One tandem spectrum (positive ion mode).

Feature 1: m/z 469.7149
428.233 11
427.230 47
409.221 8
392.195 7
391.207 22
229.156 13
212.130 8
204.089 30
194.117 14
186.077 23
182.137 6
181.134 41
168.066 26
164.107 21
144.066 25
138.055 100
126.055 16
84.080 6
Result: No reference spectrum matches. Formula: undetermined. By mass alone: 144.066 C6H10NO3+, 84.080 C5H10N+. Retention 0.2 min.

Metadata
Species: Homo sapiens
MS platform: maXis
Preparation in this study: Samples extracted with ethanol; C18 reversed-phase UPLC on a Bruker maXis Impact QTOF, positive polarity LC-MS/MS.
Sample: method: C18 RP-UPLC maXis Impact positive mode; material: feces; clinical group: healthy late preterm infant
